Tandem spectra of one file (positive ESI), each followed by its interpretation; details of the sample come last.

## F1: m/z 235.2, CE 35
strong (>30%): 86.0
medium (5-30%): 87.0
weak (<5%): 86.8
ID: Ion formula probably C14H23N2O+. This spectrum alone may not be enough to confirm it. Eluted at 105 s.

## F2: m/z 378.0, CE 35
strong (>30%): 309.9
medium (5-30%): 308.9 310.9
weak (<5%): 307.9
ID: Ion formula probably C15H17Cl3N3O2+. The selected precursor is its M+2 isotope peak. Eluted at 108 s.

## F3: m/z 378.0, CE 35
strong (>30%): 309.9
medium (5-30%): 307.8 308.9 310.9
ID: Ion formula probably C15H17Cl3N3O2+. The selected precursor is its M+2 isotope peak. Eluted at 114 s.

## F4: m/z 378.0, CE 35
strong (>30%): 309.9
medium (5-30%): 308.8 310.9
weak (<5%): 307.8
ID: Ion formula probably C15H17Cl3N3O2+. The selected precursor is its M+2 isotope peak. Eluted at 119 s.

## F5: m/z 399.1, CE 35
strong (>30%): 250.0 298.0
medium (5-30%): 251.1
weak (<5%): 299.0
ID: Tentatively S-adenosyl-L-methionine, C[S+](CCC(N)C(=O)O)CC1OC(n2cnc3c(N)ncnc32)C(O)C1O (C15H23N6O5S, [M]+). Likely class: 5'-deoxyribonucleosides. This scan alone may not settle the call. Estimated probability 0.64. Eluted at 350 s.
Ranked candidates for C15H23N6O5S [M]+: S-adenosyl-L-methionine, C[S+](CCC(N)C(=O)O)CC1OC(n2cnc3c(N)ncnc32)C(O)C1O: 0.64; C[S+](CCC(N)C(=O)O)C(O)C1OC(n2cnc3c(N)ncnc32)CC1O: 0.04; something else: 0.32

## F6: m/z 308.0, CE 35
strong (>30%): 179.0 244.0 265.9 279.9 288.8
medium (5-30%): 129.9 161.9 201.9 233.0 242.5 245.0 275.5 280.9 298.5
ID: Ion formula probably C13H8Cl2N3O2+. May be an in-source fragment. Eluted at 462 s.

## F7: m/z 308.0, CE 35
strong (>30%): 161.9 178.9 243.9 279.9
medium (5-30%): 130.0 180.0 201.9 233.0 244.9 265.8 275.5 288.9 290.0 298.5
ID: Ion formula probably C13H8Cl2N3O2+. May be an in-source fragment. Eluted at 469 s.

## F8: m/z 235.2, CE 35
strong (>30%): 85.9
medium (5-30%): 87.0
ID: Ion formula probably C14H23N2O+. This spectrum alone may not be enough to confirm it. Eluted at 484 s.

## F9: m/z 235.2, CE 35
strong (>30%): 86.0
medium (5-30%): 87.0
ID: Ion formula probably C14H23N2O+. This spectrum alone may not be enough to confirm it. Eluted at 495 s.

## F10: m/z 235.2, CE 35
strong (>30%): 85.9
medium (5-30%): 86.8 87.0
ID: Ion formula probably C14H23N2O+. This spectrum alone may not be enough to confirm it. Eluted at 506 s.

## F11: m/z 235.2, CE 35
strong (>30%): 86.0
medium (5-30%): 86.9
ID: Ion formula probably C14H23N2O+. This spectrum alone may not be enough to confirm it. Eluted at 640 s.

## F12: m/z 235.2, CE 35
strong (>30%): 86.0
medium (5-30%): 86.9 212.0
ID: Ion formula probably C14H23N2O+. This spectrum alone may not be enough to confirm it. Eluted at 646 s.

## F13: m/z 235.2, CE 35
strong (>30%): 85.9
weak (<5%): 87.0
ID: Ion formula probably C14H23N2O+. This spectrum alone may not be enough to confirm it. Eluted at 651 s.

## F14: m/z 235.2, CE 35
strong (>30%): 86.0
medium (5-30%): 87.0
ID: Ion formula probably C14H23N2O+. This spectrum alone may not be enough to confirm it. Eluted at 656 s.

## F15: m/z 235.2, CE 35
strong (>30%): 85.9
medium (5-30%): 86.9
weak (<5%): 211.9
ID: Ion formula probably C14H23N2O+. This spectrum alone may not be enough to confirm it. Eluted at 662 s.

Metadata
Organism listed for the study: Lotus japonicus
Mass spectrometer: LTQ-FT (Thermo Fisher Scientific)
Sample: tissue: stem; ecotype: B-129; organism: Lotus japonicus
Project: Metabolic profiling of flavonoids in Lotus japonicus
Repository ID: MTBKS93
